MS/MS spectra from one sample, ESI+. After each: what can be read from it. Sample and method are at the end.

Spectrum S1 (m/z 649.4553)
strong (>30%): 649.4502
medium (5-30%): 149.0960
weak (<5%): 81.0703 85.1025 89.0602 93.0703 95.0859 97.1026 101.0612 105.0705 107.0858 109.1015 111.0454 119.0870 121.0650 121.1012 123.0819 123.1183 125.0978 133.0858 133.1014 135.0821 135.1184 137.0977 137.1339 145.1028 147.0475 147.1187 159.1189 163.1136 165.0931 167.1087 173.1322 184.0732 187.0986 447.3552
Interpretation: Fragments with one fitting formula: 173.1322 C13H17+, 133.1014 C10H13+, 121.0650 C8H9O+, 109.1015 C8H13+, 107.0858 C8H11+, 105.0705 C8H9+, 95.0859 C7H11+, 93.0703 C7H9+, 89.0602 C4H9O2+, 81.0703 C6H9+. Observed at 331 s.

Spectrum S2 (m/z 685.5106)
strong (>30%): 89.0602 [C4H9O2+] 133.0859 [C6H13O3+]
medium (5-30%): 85.1017 [C6H13+] 87.0445 [C4H7O2+] 117.0911 [C6H13O2+] 177.1120 [C8H17O4+]
weak (<5%): 83.0860 90.0635 95.0859 97.1016 [C7H13+] 107.0857 131.0703 134.0891 183.2105 447.3460 605.4243
Interpretation: Likely formula C35H72O12 ([M+H]+, ion C35H73O12+). Likely class: Organooxygen compounds. This scan alone may not settle the call. Observed at 333 s.
Structure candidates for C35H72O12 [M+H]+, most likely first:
CCCCCCCCCCCCCOCCOCCOCCOCCOCCOCCOCCOCCOCCOCCOCCO 30%
CC(C)CCCCCCCCCCOCCOCCOCCOCCOCCOCCOCCOCCOCCOCCOCCO 7%
none of these 63%

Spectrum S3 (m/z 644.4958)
strong (>30%): 89.0602 [C4H9O2+] 133.0859 [C6H13O3+]
medium (5-30%): 85.1017 [C6H13+] 87.0445 [C4H7O2+] 90.0634 95.0859 [C7H11+] 97.1017 [C7H13+] 117.0912 [C6H13O2+] 177.1120 [C8H17O4+] 257.2470 [C16H33O2+]
weak (<5%): 81.0704 83.0860 [C6H11+] 107.0860 109.1014 [C8H13+] 111.1171 134.0892 221.1376 301.2737 [C18H37O3+] 447.3468 627.4723
Interpretation: Tentatively CCCCCCCCCCCCOCCOCCOCCOCCOCCOCCOCCOCCOCCOCCO or a related isomer (C32H66O11, [M+NH4]+). Observed at 331 s.
Structure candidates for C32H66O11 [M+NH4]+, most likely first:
CCCCCCCCCCCCOCCOCCOCCOCCOCCOCCOCCOCCOCCOCCO 65%
CC(C)CC(C)CC(CC(C)C)OCCOCCOCCOCCOCCOCCOCCOCCOCCOCCO 3%
none of these 32%

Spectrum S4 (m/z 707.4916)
strong (>30%): 707.4902 [C35H72NaO12+ (precursor)]
weak (<5%): 81.0704 [C6H9+] 89.0602 [C4H9O2+] 95.0859 [C7H11+] 107.0857 [C8H11+] 109.1014 [C8H13+] 125.0976 587.4119 [C30H60NaO9+]
Interpretation: Likely formula C35H72O12 ([M+Na]+, ion C35H72NaO12+). Another ion of the same compound would help confirm this. Observed at 331 s.

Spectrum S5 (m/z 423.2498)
strong (>30%): 180.9894 [C4H6O6P+]
medium (5-30%): 89.0601 [C4H9O2+] 133.0859 [C6H13O3+] 152.9946 [C3H6O5P+] 162.9789 [C4H4O5P+] 181.9926 237.0518 [C8H14O6P+]
weak (<5%): 198.9999 [C4H8O7P+] 239.1484 311.1248 407.3362
Interpretation: [M+H]+ of C20H39O7P; best candidate, uncertain: dibutyl 2-dibutoxyphosphorylbutanedioate, CCCCOC(=O)CC(C(=O)OCCCC)P(=O)(OCCCC)OCCCC. Observed at 333 s.
Structure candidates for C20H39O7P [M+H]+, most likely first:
dibutyl 2-dibutoxyphosphorylbutanedioate, CCCCOC(=O)CC(C(=O)OCCCC)P(=O)(OCCCC)OCCCC 54%
none of these 46%

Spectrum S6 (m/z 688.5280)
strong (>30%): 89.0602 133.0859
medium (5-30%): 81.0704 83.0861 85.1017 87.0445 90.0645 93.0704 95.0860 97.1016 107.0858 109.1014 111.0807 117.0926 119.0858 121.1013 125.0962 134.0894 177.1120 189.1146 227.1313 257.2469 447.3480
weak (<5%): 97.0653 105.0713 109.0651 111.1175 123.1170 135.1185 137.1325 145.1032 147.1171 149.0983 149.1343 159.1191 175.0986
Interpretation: Fragments with one fitting formula: 133.0859 C6H13O3+, 119.0858 C9H11+, 111.0807 C7H11O+, 109.1014 C8H13+, 107.0858 C8H11+, 97.1016 C7H13+, 95.0860 C7H11+, 93.0704 C7H9+, 89.0602 C4H9O2+, 87.0445 C4H7O2+, 85.1017 C6H13+, 83.0861 C6H11+, 81.0704 C6H9+. Observed at 331 s.

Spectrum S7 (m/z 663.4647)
strong (>30%): 663.4641 [C33H68NaO11+ (precursor)]
weak (<5%): 81.0704 [C6H9+] 89.0602 [C4H9O2+] 95.0860 [C7H11+] 107.0869 109.1014 [C8H13+] 121.1013 125.0963 133.0858 [C6H13O3+] 163.1116 [C11H15O+] 205.1223 [C13H17O2+] 223.1358 543.3879
Interpretation: Tentatively C13-Alcohol-10-ethoxylate, CCCCCCCCCCCCCOCCOCCOCCOCCOCCOCCOCCOCCOCCOCCO or a related isomer (C33H68O11, [M+Na]+). Another ion of the same compound would help confirm this. Observed at 331 s.

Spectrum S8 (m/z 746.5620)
strong (>30%): 89.0602 [C4H9O2+] 133.0859 [C6H13O3+]
medium (5-30%): 85.1017 [C6H13+] 87.0445 [C4H7O2+] 117.0912 [C6H13O2+] 177.1120 [C8H17O4+] 649.4493
weak (<5%): 90.0634 97.1015 99.1171 111.1171 113.1327 131.0704 [C6H11O3+] 134.0892 183.2106 221.1381 [C10H21O5+] 315.2891 447.3465 729.5359 746.5612 [C37H80NO13+ (precursor)]
Interpretation: Tentatively CCCCCCCCCCCCCOCCOCCOCCOCCOCCOCCOCCOCCOCCOCCOCCOCCO or a related isomer (C37H76O13, [M+NH4]+). Observed at 330 s.
Structure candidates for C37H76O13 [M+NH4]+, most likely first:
CCCCCCCCCCCCCOCCOCCOCCOCCOCCOCCOCCOCCOCCOCCOCCOCCO 37%
CC(C)CCCCCCCCCCOCCOCCOCCOCCOCCOCCOCCOCCOCCOCCOCCOCCO 4%
none of these 59%

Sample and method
Listed for the study as a whole: Homo sapiens, environmental samples
MS platform: Orbitrap (Q-Exactive)
Study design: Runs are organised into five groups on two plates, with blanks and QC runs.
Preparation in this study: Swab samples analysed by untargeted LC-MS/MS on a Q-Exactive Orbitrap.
Material: swab
Repository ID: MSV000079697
